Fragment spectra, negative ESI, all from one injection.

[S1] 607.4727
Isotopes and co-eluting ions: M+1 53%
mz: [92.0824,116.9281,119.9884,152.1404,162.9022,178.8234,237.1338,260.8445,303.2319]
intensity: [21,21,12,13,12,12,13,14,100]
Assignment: Best ion formula, uncertain: C40H63O4-. Some main peaks are unassigned, so the spectrum may be mixed. RT 16.0 min. CE 40.

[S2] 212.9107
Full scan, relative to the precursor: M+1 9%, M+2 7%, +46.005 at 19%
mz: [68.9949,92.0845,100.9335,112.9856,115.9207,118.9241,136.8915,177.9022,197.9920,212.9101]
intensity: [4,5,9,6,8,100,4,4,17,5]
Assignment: Likely inorganic or metal-containing ion. RT 16.1 min. CE 40.

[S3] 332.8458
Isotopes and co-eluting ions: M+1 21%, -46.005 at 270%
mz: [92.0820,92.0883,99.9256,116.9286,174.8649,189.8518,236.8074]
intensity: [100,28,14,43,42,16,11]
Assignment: Likely inorganic or metal-containing ion. RT 16.8 min. CE 40.

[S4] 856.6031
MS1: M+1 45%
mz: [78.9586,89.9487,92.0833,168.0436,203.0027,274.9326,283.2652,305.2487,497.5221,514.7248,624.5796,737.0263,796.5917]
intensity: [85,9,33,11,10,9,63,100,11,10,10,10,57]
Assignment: Peaks explained: 305.2487 C20H33O2-, 283.2652 C18H35O2-, 168.0436 C4H11NO4P-, 78.9586 O3P-. Likely formula C46H86NO8P ([M+HCOO]-, ion C47H87NO10P-). Likely class: Glycerophospholipids. RT 16.7 min. CE 40.

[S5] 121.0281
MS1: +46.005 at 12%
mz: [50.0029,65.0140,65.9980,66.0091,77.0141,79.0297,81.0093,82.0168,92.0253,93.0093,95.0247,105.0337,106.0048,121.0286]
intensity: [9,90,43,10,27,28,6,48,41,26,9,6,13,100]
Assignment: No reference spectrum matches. No confident formula. RT 17.1 min. CE 40.

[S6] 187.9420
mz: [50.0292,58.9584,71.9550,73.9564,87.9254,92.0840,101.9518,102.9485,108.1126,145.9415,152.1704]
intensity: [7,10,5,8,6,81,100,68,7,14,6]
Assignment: Likely inorganic or metal-containing ion. RT 15.1 min. CE 40.

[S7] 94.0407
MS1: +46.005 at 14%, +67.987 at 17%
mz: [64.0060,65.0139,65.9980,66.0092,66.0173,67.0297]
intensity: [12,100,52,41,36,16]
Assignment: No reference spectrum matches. No confident formula. Neutral losses: HCN to 67.0297, C2H4 to 66.0092. RT 17.2 min. CE 40.

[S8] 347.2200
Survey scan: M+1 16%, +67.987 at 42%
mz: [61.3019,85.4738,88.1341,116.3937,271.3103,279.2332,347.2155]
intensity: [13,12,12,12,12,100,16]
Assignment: Best ion formula, uncertain: C19H32NaO4-. Another ion of the same compound would help confirm this. RT 16.3 min. CE 40.

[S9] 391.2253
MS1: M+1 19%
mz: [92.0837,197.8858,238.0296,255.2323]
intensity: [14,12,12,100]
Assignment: Best ion formula, uncertain: C19H36O6P-. RT 16.4 min. CE 40.
Structure candidates for C19H37O6P [M-H]-, most likely first: CPA(16:0/0:0), CCCCCCCCCCCCCCCC(=O)OCC1COP(=O)(O)O1: 0.48 | other: 0.52

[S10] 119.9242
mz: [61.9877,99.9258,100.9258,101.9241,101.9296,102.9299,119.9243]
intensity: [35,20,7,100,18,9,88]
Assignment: Likely inorganic or metal-containing ion. The spectrum may be mixed. RT 16.2 min. CE 40.

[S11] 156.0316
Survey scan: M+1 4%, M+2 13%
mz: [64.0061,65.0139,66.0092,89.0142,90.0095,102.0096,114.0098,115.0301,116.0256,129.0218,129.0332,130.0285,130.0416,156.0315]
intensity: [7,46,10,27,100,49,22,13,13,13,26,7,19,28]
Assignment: Best ion formula, uncertain: C7H2N5-. RT 17.1 min. CE 40.

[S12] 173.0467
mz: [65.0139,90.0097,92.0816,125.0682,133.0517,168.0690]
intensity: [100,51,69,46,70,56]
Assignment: Likely formula C8H6N4O ([M-H]-, ion C8H5N4O-). A better scan would help confirm this. RT 17.1 min. CE 40.

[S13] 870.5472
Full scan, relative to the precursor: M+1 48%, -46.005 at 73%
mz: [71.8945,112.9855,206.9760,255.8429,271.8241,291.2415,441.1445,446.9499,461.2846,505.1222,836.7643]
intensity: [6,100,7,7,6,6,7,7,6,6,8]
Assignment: Best ion formula, uncertain: C46H81NO12P-. Another ion of the same compound would help confirm this. Some main peaks are unassigned, so the spectrum may be mixed. RT 17.0 min. CE 40.

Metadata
Sample origin: Canis lupus familiaris
MS platform: Thermo Q Exactive Orbitrap
Material: serum
Sample: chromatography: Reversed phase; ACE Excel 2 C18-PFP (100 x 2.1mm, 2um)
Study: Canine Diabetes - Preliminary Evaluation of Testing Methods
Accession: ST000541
